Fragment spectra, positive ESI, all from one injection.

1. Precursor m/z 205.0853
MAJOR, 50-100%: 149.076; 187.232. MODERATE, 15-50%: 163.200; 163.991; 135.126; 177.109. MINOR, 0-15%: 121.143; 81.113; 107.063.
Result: The ion is C12H13O3+. A better scan would help confirm this. Much of the strong signal is not assigned to this ion. tR 65.6 min.

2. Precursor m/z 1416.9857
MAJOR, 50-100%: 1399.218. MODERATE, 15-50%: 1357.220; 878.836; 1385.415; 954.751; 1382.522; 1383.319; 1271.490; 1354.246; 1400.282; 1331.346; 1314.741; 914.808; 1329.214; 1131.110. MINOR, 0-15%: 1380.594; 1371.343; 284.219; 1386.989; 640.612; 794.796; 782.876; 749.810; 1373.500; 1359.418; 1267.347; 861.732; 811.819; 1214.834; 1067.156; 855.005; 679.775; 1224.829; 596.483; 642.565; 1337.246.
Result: Best ion formula, uncertain: C77H144NO17P2+. Much of the strong signal is not assigned to this ion. tR 65.3 min.

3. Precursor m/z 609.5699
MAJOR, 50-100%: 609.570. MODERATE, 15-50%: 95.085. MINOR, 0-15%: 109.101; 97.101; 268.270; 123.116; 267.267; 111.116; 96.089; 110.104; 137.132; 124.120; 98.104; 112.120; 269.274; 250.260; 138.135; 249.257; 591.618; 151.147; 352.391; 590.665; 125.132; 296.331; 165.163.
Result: By mass alone: 151.147 C11H19+, 137.132 C10H17+, 125.132 C9H17+, 123.116 C9H15+, 111.116 C8H15+, 109.101 C8H13+, 97.101 C7H13+, 95.085 C7H11+. No formula scored well. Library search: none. tR 65.5 min.

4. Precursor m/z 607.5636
MAJOR, 50-100%: 607.564 [C39H75O4+ precursor]. MODERATE, 15-50%: 95.085 [C7H11+]; 109.101 [C8H13+]; 97.101 [C7H13+]; 267.267 [C18H35O+]; 123.117 [C9H15+]. MINOR, 0-15%: 111.117 [C8H15+]; 137.132 [C10H17+]; 249.257 [C18H33+]; 151.148 [C11H19+]; 125.132 [C9H17+]; 165.163 [C12H21+].
Result: The ion is C39H75O4+. tR 65.4 min.

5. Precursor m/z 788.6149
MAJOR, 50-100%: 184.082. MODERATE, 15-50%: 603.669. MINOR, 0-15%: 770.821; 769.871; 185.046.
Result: Best ion formula, uncertain: C44H87NO8P+. tR 65.5 min.

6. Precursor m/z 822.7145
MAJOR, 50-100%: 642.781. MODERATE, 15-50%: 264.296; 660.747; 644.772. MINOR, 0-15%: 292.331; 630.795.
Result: The ion is C50H96NO7+. A better scan would help confirm this. Much of the strong signal is not assigned to this ion. tR 65.5 min.

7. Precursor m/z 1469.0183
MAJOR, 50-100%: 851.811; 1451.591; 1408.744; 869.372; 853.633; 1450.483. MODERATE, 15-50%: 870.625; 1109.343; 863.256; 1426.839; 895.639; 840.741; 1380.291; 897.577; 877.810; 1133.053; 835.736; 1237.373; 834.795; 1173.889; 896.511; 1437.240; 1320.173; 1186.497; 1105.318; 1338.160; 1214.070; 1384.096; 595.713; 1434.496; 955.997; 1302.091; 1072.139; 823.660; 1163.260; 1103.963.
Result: Best ion formula, uncertain: C81H148NO17P2+. Much of the strong signal is not assigned to this ion. tR 65.6 min.

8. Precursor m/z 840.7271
MAJOR, 50-100%: 781.727 [C49H97O6+ (CHNO2 lost)]. MODERATE, 15-50%: 822.892; 655.676 [C46H87O+]; 780.890. MINOR, 0-15%: 793.716; 660.754; 184.085; 699.849; 763.585; 823.831.
Result: Best ion formula, uncertain: C50H98NO8+. tR 65.4 min.

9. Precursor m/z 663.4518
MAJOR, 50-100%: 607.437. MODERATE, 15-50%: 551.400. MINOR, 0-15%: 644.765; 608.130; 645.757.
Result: The ion is C42H64O4P+. A better scan would help confirm this. Much of the strong signal is not assigned to this ion. tR 65.6 min.

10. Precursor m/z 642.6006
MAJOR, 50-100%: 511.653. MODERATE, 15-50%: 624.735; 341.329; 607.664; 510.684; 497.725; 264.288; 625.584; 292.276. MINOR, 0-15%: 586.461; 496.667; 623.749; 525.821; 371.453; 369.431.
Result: Best ion formula, uncertain: C39H80NO5+. tR 65.4 min.

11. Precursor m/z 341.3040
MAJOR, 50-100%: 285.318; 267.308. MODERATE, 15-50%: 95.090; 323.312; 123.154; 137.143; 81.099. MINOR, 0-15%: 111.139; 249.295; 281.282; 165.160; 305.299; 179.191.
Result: The ion is C21H41O3+. A better scan would help confirm this. tR 65.6 min.

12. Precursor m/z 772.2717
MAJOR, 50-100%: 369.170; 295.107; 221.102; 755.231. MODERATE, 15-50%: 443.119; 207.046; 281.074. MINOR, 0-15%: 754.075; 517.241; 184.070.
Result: Reads as siloxane background ion. A better scan would help confirm this. tR 65.3 min.

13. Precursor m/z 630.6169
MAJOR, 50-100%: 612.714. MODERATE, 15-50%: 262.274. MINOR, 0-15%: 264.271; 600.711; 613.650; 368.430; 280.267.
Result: Best ion formula, uncertain: C42H80NO2+. Much of the strong signal is not assigned to this ion. tR 65.1 min.

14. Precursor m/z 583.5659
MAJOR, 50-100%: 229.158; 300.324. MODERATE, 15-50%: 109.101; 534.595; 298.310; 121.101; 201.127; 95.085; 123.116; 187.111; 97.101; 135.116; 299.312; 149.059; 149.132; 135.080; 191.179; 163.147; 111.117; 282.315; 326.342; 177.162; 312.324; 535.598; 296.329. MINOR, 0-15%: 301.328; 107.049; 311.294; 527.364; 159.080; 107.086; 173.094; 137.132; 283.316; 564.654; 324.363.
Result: By mass alone: 163.147 C12H19+, 149.132 C11H17+, 137.132 C10H17+, 135.116 C10H15+, 123.116 C9H15+, 121.101 C9H13+, 111.117 C8H15+, 109.101 C8H13+, 107.086 C8H11+, 97.101 C7H13+, 95.085 C7H11+. No formula scored well. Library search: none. tR 65.6 min.

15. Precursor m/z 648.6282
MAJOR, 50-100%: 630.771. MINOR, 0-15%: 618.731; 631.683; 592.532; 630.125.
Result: The ion is C42H82NO3+. A better scan would help confirm this. tR 65.2 min.

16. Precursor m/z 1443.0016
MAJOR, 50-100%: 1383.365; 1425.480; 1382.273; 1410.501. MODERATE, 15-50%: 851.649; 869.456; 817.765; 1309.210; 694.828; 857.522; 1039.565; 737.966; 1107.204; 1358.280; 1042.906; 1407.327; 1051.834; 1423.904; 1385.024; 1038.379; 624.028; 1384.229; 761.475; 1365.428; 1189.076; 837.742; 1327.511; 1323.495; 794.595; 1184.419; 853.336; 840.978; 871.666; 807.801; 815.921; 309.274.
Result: Best ion formula, uncertain: C79H146NO17P2+. Much of the strong signal is not assigned to this ion. tR 65.4 min.

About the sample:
Organism or sample type: Homo sapiens
Instrument: LTQ Orbitrap Velos
Time: 0 h
Material: primary lung fibroblasts
Treatment: mock infection (control)
Method: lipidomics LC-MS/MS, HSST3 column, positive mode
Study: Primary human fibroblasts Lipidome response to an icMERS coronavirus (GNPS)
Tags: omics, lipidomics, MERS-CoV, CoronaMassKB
